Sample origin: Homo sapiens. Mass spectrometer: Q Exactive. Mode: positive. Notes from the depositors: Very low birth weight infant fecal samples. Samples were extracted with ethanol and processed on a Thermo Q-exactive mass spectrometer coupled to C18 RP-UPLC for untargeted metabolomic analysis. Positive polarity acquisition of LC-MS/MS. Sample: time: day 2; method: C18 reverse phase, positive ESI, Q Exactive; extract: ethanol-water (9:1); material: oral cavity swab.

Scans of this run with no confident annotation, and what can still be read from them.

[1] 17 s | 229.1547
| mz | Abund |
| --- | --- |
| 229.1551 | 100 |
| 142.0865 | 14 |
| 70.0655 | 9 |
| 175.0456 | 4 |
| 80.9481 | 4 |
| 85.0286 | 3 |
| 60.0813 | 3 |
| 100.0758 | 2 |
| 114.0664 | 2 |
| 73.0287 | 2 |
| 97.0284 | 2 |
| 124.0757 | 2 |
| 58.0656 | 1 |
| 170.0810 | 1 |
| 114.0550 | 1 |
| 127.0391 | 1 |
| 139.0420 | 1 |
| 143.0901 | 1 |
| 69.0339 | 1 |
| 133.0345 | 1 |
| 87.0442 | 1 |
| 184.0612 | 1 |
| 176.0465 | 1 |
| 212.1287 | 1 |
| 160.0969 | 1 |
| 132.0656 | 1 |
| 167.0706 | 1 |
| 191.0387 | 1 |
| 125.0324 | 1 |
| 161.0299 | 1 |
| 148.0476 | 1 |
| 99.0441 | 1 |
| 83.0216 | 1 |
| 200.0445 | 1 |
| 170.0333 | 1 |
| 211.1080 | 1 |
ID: Likely formula C11H20N2O3 ([M+H]+, ion C11H21N2O3+).
Peak assignments: 229.1551 C11H21N2O3+ precursor; 212.1287 C11H18NO3+ loss of NH3; 170.0810 C8H12NO3+ loss of C3H9N; 160.0969 C7H14NO3+ loss of C4H7N; 142.0865 C7H12NO2+ loss of C4H9NO; 132.0656 C5H10NO3+ loss of C6H11N; 127.0391 C6H7O3+ loss of C5H14N2; 124.0757 C7H10NO+ loss of C4H11NO2; 114.0550 C5H8NO2+ loss of C6H13NO; 100.0758 C5H10NO+ loss of C6H11NO2; 99.0441 C5H7O2+ loss of C6H14N2O; 97.0284 C5H5O2+ loss of C6H16N2O; 87.0442 C4H7O2+ loss of C7H14N2O; 85.0286 C4H5O2+ loss of C7H16N2O; 73.0287 C3H5O2+ loss of C8H16N2O; 70.0655 C4H8N+ loss of C7H13NO3; 69.0339 C4H5O+ loss of C7H16N2O2; 60.0813 C3H10N+ loss of C8H11NO3; 58.0656 C3H8N+ loss of C8H13NO3

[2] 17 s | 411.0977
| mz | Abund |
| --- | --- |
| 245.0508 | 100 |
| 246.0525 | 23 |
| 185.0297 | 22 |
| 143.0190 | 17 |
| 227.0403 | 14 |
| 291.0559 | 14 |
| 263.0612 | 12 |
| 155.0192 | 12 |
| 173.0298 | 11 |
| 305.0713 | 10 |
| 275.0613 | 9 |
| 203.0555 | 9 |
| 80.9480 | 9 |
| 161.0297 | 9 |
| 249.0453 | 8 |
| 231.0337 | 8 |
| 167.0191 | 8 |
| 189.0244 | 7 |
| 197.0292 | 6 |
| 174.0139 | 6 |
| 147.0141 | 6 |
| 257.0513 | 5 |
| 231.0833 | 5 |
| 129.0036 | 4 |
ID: Tentative formulas, best first: C16H19N4O7S+ (96% of fragment height).

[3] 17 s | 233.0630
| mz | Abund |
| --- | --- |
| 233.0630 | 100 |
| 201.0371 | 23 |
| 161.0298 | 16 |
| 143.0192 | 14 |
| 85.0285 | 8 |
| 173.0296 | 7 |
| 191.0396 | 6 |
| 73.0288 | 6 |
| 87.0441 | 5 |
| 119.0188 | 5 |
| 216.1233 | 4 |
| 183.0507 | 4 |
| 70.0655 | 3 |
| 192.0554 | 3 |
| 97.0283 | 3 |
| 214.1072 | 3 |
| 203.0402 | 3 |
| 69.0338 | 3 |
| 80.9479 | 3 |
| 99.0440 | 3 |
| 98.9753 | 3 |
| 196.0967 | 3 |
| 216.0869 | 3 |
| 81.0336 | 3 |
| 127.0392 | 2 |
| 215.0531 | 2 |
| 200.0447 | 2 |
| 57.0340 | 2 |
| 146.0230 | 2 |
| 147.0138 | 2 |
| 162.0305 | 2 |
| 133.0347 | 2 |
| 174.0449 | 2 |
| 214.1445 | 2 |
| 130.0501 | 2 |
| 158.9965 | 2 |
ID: Losses from the precursor: H2O to 215.0531, CH4O to 201.0371. Low-mass fragments fit 130.0501 C5H8NO3+, 87.0441 C4H7O2+, 73.0288 C3H5O2+, 70.0655 C4H8N+, 69.0338 C4H5O+, 57.0340 C3H5O+.

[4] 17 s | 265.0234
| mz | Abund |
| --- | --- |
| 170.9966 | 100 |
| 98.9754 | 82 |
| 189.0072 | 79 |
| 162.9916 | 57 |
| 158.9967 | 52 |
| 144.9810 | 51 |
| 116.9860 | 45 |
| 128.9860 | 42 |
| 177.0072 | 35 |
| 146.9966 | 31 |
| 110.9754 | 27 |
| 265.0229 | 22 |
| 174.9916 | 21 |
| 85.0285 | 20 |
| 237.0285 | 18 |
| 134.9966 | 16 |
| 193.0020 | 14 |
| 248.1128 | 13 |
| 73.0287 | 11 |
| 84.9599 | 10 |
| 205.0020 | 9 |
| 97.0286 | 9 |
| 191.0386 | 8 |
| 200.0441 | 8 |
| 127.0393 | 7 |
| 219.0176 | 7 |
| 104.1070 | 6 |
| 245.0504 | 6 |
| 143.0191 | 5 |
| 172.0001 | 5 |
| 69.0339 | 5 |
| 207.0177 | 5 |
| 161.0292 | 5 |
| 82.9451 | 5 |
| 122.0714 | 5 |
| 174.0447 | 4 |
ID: Probably not a sample metabolite as such: calcium adduct ion, CaC7H13O8+.

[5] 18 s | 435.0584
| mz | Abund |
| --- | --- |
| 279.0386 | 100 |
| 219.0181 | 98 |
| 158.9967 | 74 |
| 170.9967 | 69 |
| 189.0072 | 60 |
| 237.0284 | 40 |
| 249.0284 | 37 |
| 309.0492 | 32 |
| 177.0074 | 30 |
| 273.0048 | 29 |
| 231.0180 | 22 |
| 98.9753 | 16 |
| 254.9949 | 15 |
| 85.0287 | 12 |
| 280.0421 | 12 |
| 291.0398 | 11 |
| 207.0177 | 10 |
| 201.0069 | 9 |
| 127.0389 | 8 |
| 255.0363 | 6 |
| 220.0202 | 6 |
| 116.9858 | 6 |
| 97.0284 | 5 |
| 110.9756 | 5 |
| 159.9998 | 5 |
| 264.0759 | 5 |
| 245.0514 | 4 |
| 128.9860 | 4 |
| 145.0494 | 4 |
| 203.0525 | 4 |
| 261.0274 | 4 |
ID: Likely metal adduct ion.

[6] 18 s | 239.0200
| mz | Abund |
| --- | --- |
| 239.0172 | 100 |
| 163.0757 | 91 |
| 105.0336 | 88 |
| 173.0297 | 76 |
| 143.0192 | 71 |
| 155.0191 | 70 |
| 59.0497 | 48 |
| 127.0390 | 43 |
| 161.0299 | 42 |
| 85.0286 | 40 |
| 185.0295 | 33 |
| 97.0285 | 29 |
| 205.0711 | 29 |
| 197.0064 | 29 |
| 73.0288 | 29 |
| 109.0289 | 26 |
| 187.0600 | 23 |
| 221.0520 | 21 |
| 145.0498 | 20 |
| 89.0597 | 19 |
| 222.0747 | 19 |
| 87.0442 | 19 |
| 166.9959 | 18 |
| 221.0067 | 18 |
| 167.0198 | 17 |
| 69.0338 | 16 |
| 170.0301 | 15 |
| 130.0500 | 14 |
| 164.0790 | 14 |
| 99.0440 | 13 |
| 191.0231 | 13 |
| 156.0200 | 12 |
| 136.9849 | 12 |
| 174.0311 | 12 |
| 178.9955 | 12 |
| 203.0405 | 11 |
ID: Probably not a sample metabolite as such: calcium adduct ion, CaC13H11S+.

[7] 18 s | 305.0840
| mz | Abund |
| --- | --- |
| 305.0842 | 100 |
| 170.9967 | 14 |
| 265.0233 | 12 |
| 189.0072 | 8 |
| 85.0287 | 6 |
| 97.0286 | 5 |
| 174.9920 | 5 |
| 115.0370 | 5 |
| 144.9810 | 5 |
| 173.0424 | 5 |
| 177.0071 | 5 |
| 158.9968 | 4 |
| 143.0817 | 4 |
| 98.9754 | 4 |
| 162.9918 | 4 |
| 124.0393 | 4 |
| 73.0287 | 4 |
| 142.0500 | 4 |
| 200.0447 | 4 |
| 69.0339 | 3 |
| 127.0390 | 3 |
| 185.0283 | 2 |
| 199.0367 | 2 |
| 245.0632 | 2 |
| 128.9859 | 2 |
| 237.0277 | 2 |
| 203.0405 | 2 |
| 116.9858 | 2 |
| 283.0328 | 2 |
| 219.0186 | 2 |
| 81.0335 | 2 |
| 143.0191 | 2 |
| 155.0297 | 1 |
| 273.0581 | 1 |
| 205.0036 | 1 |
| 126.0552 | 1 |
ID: Likely metal adduct ion.

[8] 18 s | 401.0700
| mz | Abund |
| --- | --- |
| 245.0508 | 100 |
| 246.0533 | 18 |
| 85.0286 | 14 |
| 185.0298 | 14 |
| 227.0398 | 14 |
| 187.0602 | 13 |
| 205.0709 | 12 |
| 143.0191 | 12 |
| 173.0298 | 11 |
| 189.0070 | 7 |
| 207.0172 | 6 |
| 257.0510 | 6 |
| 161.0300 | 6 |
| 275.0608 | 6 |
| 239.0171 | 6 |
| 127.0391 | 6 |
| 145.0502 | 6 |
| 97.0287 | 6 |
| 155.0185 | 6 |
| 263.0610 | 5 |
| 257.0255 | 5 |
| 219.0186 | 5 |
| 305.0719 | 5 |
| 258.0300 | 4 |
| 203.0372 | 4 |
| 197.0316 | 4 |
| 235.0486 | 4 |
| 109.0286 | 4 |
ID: Tentative formulas, best first: C10H18N4O11P+ (100% of fragment height). Low-mass fragments fit 97.0287 C5H5O2+, 85.0286 C4H5O2+.

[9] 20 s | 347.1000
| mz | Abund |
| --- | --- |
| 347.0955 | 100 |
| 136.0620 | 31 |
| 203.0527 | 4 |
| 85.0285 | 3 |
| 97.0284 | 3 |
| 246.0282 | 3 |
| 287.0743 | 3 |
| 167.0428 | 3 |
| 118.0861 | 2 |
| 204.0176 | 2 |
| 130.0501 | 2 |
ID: Low-mass fragments fit 130.0501 C5H8NO3+, 118.0861 C5H12NO2+, 85.0285 C4H5O2+.

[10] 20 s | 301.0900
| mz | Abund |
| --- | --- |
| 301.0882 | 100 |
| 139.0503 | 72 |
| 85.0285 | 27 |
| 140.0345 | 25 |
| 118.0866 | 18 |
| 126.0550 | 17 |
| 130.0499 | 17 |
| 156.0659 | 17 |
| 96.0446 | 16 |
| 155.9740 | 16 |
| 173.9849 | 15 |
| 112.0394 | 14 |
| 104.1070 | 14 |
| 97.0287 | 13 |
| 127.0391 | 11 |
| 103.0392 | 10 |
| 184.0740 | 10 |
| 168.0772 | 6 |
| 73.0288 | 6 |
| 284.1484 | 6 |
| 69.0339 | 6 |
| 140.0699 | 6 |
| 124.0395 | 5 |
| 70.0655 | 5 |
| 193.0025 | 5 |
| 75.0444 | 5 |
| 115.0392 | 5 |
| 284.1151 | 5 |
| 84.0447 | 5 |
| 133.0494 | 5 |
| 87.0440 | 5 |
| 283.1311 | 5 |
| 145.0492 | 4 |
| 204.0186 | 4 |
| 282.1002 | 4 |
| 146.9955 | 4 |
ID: Composition C11H18NaO8+; not identified further. A better scan would help confirm this. Much of the strong signal is not assigned to this ion.

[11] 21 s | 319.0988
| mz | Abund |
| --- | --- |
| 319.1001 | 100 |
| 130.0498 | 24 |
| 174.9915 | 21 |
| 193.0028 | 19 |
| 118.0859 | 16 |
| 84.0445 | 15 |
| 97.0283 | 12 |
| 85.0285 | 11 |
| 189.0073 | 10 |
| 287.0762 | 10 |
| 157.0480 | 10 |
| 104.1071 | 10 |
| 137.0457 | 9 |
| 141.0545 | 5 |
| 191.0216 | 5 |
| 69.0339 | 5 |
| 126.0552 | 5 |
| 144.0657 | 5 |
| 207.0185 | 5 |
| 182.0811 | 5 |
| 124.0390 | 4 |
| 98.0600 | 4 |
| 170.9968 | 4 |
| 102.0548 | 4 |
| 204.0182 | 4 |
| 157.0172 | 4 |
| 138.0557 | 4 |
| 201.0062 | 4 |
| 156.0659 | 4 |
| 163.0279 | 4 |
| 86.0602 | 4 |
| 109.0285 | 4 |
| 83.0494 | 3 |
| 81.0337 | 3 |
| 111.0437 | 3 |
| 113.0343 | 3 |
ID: Low-mass fragments fit 118.0859 C5H12NO2+, 113.0343 C4H5N2O2+, 104.1071 C5H14NO+, 102.0548 C4H8NO2+, 86.0602 C4H8NO+, 85.0285 C4H5O2+, 84.0445 C4H6NO+, 83.0494 C5H7O+, 81.0337 C5H5O+, 69.0339 C4H5O+.

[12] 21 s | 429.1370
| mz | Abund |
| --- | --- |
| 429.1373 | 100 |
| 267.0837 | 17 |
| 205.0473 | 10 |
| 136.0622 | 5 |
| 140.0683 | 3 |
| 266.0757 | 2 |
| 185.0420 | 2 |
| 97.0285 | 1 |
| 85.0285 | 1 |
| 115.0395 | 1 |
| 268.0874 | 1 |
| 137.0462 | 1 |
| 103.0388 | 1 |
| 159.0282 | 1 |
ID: [M+Na]+ of C17H26O11; a weak lead is COc1cc(C(O)C(O)CO)cc(OC)c1OC1OC(CO)C(O)C(O)C1O or something close to it. Likely class: Organooxygen compounds.
Chance of each structure for C17H26O11 [M+Na]+: 0.68 COc1cc(C(O)C(O)CO)cc(OC)c1OC1OC(CO)C(O)C(O)C1O; 0.32 not listed
Peak assignments: 429.1373 C17H26NaO11+ precursor; 267.0837 C11H16NaO6+ loss of C6H10O5; 266.0757 C11H15NaO6+•; 205.0473 C9H10NaO4+; 185.0420 C6H10NaO5+; 159.0282 C6H7O5+; 115.0395 C5H7O3+; 103.0388 C4H7O3+; 97.0285 C5H5O2+; 85.0285 C4H5O2+

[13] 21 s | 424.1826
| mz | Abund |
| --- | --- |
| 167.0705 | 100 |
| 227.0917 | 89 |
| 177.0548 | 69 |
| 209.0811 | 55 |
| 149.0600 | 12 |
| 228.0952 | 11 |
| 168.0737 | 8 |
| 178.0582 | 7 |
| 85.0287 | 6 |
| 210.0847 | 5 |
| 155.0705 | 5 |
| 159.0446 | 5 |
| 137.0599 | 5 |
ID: [M+NH4]+ of C17H26O11; a weak lead is COc1cc(C(O)C(CO)OC2OC(CO)C(O)C(O)C2O)cc(OC)c1O or something close to it.
Chance of each structure for C17H26O11 [M+NH4]+: 0.15 COc1cc(C(O)C(O)CO)cc(OC)c1OC1OC(CO)C(O)C(O)C1O; 0.13 COc1cc(C(O)C(CO)OC2OC(CO)C(O)C(O)C2O)cc(OC)c1O; 0.12 COc1cc(C(OC2OC(CO)C(O)C(O)C2O)C(O)CO)cc(OC)c1O; 0.03 COc1cc(C(O)C(O)COC2OC(CO)C(O)C(O)C2O)cc(OC)c1O; 0.57 not listed
Peak assignments: 227.0917 C11H15O5+ loss of C6H15NO6; 209.0811 C11H13O4+; 177.0548 C10H9O3+; 167.0705 C9H11O3+; 159.0446 C10H7O2+; 155.0705 C8H11O3+; 149.0600 C9H9O2+; 137.0599 C8H9O2+; 85.0287 C4H5O2+

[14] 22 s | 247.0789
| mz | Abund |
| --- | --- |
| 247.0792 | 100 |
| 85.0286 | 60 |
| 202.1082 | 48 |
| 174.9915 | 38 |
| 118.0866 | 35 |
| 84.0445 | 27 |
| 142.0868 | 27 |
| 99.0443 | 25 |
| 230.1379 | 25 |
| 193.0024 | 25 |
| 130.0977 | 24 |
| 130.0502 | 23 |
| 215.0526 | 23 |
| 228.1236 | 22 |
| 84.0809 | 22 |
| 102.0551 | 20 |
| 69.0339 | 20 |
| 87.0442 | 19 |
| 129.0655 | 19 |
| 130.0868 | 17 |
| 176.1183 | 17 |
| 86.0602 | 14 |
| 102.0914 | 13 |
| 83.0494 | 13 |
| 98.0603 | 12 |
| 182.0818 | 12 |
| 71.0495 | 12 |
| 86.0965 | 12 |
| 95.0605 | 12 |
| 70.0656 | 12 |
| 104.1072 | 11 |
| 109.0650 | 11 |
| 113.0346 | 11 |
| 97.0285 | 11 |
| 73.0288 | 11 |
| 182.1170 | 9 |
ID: Losses from the precursor: CH4O to 215.0526. Low-mass fragments fit 142.0868 C7H12NO2+, 130.0502 C5H8NO3+, 129.0655 C5H9N2O2+, 113.0346 C4H5N2O2+, 109.0650 C7H9O+, 102.0551 C4H8NO2+, 98.0603 C5H8NO+, 95.0605 C5H7N2+, 87.0442 C4H7O2+, 86.0602 C4H8NO+, 85.0286 C4H5O2+, 84.0809 C5H10N+, 84.0445 C4H6NO+, 83.0494 C5H7O+, 73.0288 C3H5O2+, 71.0495 C4H7O+, 70.0656 C4H8N+, 69.0339 C4H5O+.

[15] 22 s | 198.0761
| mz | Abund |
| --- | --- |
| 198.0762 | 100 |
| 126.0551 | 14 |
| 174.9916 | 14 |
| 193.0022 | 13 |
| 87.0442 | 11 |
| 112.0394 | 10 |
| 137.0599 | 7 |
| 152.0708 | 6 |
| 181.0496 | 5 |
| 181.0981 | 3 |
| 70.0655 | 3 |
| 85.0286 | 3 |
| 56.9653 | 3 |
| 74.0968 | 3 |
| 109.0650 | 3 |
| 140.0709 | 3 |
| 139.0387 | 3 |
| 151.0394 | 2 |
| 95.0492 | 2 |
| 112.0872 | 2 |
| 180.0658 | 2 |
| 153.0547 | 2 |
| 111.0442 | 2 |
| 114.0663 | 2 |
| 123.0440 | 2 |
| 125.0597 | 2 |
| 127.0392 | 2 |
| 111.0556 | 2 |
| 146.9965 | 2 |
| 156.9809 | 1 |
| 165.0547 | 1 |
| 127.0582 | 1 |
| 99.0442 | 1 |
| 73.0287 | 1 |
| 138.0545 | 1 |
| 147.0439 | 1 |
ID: Probably not a sample metabolite as such: calcium adduct ion, CaC3H16N3O4+.

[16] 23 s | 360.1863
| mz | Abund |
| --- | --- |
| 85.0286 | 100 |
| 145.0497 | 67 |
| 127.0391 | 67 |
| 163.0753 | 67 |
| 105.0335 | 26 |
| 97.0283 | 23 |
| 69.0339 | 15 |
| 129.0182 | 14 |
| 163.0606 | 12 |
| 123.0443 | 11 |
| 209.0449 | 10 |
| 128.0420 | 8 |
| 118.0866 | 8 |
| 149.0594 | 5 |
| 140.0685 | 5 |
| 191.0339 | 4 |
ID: Likely formula C13H26O10 ([M+NH4]+, ion C13H30NO10+). A better scan would help confirm this.
Peak assignments: 191.0339 C10H7O4+ loss of C3H23NO6; 163.0753 C10H11O2+ loss of C3H19NO8; 163.0606 C6H11O5+ loss of C7H19NO5; 149.0594 C9H9O2+; 145.0497 C6H9O4+; 129.0182 C5H5O4+; 127.0391 C6H7O3+; 123.0443 C7H7O2+; 105.0335 C7H5O+; 97.0283 C5H5O2+; 85.0286 C4H5O2+; 69.0339 C4H5O+
